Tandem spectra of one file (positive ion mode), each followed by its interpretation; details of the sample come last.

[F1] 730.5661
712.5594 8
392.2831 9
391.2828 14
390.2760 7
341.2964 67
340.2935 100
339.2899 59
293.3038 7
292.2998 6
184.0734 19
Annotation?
Best ion formula, uncertain: C41H79NO7P+. The selected precursor is its M+2 isotope peak. Estimated probability 0.71. It comes off at 1319 s.

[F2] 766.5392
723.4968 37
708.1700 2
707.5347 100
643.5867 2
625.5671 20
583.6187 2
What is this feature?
Best ion formula, uncertain: C43H77NO8P+. It comes off at 1287 s.

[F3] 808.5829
808.5840 10 C44H84NNaO8P+ (precursor)
749.5100 24 C41H75NaO8P+ loss of C3H9N
625.5177 77
603.5358 45 C39H71O4+
504.3441 2
467.2538 7 C23H41NaO6P+
265.2532 5 C18H33O+
184.0736 5
146.9821 100 C2H5NaO4P+
Annotation?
Ion formula C44H84NNaO8P+; adduct and structure open. Class: Glycerophospholipids. Estimated probability 0.95. It comes off at 1252 s.

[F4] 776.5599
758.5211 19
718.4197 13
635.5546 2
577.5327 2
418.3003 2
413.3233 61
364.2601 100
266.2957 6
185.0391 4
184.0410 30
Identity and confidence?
Best ion formula, uncertain: C45H79NO7P+. A better scan would help confirm this. It comes off at 1258 s.

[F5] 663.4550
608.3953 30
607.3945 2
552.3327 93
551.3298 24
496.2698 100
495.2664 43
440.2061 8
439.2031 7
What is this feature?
Likely Tris(2,4-di-tert-butylphenyl)phosphate, CC(C)(C)c1ccc(OP(=O)(Oc2ccc(C(C)(C)C)cc2C(C)(C)C)Oc2ccc(C(C)(C)C)cc2C(C)(C)C)c(C(C)(C)C)c1 (C42H63O4P, [M+H]+). It comes off at 1284 s.

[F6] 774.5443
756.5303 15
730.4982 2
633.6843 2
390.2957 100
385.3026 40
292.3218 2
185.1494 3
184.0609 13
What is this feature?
Best ion formula, uncertain: C45H77NO7P+. A better scan would help confirm this. It comes off at 1204 s.

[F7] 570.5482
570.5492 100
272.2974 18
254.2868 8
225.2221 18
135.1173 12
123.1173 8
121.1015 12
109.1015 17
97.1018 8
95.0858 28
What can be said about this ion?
Fragments with one fitting formula: 135.1173 C10H15+, 123.1173 C9H15+, 121.1015 C9H13+, 109.1015 C8H13+, 97.1018 C7H13+, 95.0858 C7H11+. Formula: undetermined. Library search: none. It comes off at 1199 s.

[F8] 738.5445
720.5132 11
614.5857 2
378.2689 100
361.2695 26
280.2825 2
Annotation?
Best ion formula, uncertain: C42H77NO7P+. Class: Glycerophospholipids. Estimated probability 0.74. It comes off at 1276 s.

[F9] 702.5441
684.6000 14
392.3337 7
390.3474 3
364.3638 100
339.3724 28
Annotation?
Best ion formula, uncertain: C39H77NO7P+. A better scan would help confirm this. Much of the strong signal is not assigned to this ion. It comes off at 1317 s.

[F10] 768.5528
768.5532 10 C41H80NNaO8P+ (precursor)
709.4784 25 C38H71NaO8P+ loss of C3H9N
585.4858 67 C36H66NaO4+
563.5042 45 C36H67O4+
453.2379 3
186.0779 4
185.0772 16
184.0735 99
146.9820 100 C2H5NaO4P+
Which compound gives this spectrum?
Best ion formula, uncertain: C41H80NNaO8P+. Class: Glycerophospholipids. Estimated probability 0.74. It comes off at 1185 s.

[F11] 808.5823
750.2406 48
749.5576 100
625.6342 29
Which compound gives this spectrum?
Ion formula C44H84NNaO8P+; adduct and structure open. A better scan would help confirm this. Much of the strong signal is not assigned to this ion. It comes off at 1243 s.

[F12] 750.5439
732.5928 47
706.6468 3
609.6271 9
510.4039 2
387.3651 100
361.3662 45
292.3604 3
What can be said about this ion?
Best ion formula, uncertain: C43H77NO7P+. A better scan would help confirm this. It comes off at 1221 s.

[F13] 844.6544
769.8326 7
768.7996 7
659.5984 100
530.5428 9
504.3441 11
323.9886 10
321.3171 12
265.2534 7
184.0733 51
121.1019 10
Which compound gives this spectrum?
Fragments with one fitting formula: 121.1019 C9H13+. Formula: undetermined. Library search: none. It comes off at 1253 s.

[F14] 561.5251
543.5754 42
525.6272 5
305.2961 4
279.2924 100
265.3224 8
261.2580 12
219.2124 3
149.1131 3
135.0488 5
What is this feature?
Best ion formula, uncertain: C37H69O3+. A better scan would help confirm this. Much of the strong signal is not assigned to this ion. It comes off at 1314 s.

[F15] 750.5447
392.2935 3
359.2589 9 C23H35O3+
294.3161 3
186.0781 11
185.0773 24
184.0737 100 C5H15NO4P+
146.9821 3
Which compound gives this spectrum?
Best ion formula, uncertain: C43H77NO7P+. Class: Glycerophospholipids. Estimated probability 0.82. It comes off at 1257 s.

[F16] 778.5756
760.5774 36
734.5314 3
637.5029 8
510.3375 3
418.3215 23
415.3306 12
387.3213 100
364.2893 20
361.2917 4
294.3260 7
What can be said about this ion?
Best ion formula, uncertain: C45H81NO7P+. It comes off at 1322 s.

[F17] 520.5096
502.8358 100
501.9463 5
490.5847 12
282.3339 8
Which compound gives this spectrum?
Ion formula C34H66NO2+; adduct and structure open. A better scan would help confirm this. Much of the strong signal is not assigned to this ion. It comes off at 1255 s.

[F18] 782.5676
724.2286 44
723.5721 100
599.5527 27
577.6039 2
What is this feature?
Best ion formula, uncertain: C42H82NNaO8P+. It comes off at 1229 s.

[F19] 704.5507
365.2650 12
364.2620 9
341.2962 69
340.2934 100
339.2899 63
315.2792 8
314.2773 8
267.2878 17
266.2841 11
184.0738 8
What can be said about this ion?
Best ion formula, uncertain: C39H77NO7P+. The selected precursor is its M+2 isotope peak. It comes off at 1312 s.

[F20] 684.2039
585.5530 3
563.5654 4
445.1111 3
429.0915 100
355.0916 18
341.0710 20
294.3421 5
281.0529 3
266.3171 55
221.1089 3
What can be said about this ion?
Likely siloxane background ion. A better scan would help confirm this. Estimated probability 0.93. It comes off at 1316 s.

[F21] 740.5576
740.5572 9 C40H80NNaO7P+ (precursor)
681.4844 68 C37H71NaO7P+ loss of C3H9N
599.5023 5
577.5204 5 C37H69O4+
557.4917 12 C35H66NaO3+
535.5096 23 C35H67O3+
279.2689 34 C19H35O+
164.0087 7 C2H8NNaO4P+
146.9821 100 C2H5NaO4P+
95.0857 7 C7H11+
Which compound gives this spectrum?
Likely formula C40H80NO7P ([M+Na]+, ion C40H80NNaO7P+). Class: Glycerophospholipids. Estimated probability 0.88. It comes off at 1283 s.

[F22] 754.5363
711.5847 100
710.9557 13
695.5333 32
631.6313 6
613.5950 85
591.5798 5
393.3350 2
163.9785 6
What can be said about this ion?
Ion formula C40H78NNaO8P+; adduct and structure open. A better scan would help confirm this. Much of the strong signal is not assigned to this ion. It comes off at 1310 s.

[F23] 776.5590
758.5956 12
635.5499 4
390.3140 100 C21H45NO3P+
387.3309 39
292.3395 2
What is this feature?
Ion formula C45H79NO7P+; adduct and structure open. Class: Glycerophospholipids. A better scan would help confirm this. Estimated probability 0.98. It comes off at 1232 s.

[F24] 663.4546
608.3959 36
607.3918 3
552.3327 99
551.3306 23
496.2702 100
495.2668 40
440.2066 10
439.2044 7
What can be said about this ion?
Likely Tris(2,4-di-tert-butylphenyl)phosphate, CC(C)(C)c1ccc(OP(=O)(Oc2ccc(C(C)(C)C)cc2C(C)(C)C)Oc2ccc(C(C)(C)C)cc2C(C)(C)C)c(C(C)(C)C)c1 (C42H63O4P, [M+H]+). It comes off at 1276 s.

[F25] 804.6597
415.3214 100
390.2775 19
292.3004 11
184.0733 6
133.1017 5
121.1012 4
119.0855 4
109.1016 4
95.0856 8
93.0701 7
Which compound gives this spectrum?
Fragments with one fitting formula: 95.0856 C7H11+, 93.0701 C7H9+. Formula: undetermined. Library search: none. It comes off at 1310 s.

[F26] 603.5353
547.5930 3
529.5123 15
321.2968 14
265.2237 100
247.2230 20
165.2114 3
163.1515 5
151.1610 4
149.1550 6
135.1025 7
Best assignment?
Best ion formula, uncertain: C39H71O4+. Much of the strong signal is not assigned to this ion. It comes off at 1272 s.

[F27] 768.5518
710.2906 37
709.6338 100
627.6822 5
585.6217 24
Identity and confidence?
Best ion formula, uncertain: C41H80NNaO8P+. A better scan would help confirm this. Much of the strong signal is not assigned to this ion. It comes off at 1177 s.

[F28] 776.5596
758.6014 13
732.5691 3
392.3314 100 C28H42N+
385.2968 41
294.3673 3
184.0745 10 C5H15NO4P+
Best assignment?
Ion formula C45H79NO7P+; adduct and structure open. Class: Glycerophospholipids. A better scan would help confirm this. Estimated probability 0.97. It comes off at 1296 s.

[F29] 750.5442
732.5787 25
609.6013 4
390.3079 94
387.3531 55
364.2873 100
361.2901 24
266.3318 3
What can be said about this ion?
Best ion formula, uncertain: C43H77NO7P+. A better scan would help confirm this. It comes off at 1230 s.

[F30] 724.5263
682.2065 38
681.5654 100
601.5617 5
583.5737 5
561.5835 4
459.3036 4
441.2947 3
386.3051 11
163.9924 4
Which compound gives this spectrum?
Ion formula C39H76NNaO7P+; adduct and structure open. A better scan would help confirm this. Much of the strong signal is not assigned to this ion. It comes off at 1312 s.

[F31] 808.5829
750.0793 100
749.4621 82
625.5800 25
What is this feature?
Best ion formula, uncertain: C44H84NNaO8P+. A better scan would help confirm this. Much of the strong signal is not assigned to this ion. It comes off at 1252 s.

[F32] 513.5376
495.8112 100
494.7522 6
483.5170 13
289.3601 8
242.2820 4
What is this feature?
Likely inorganic or metal-containing ion. A better scan would help confirm this. Estimated probability 0.78. It comes off at 1189 s.

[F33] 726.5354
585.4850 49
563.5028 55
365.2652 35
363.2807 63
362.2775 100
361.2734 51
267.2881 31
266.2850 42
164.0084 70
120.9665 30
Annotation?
Ion formula C41H75NO7P+; adduct and structure open. The selected precursor is its M+2 isotope peak. It comes off at 1217 s.

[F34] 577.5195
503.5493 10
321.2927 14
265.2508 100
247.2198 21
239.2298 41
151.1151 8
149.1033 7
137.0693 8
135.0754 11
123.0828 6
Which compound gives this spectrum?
Best ion formula, uncertain: C37H69O4+. A better scan would help confirm this. It comes off at 1258 s.

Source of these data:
Source: Homo sapiens
MS platform: LTQ Orbitrap Velos
Time: 48 h
Material: cells
Treatment: viral protein NSP2 plasmid
Strain: HEK293T
Data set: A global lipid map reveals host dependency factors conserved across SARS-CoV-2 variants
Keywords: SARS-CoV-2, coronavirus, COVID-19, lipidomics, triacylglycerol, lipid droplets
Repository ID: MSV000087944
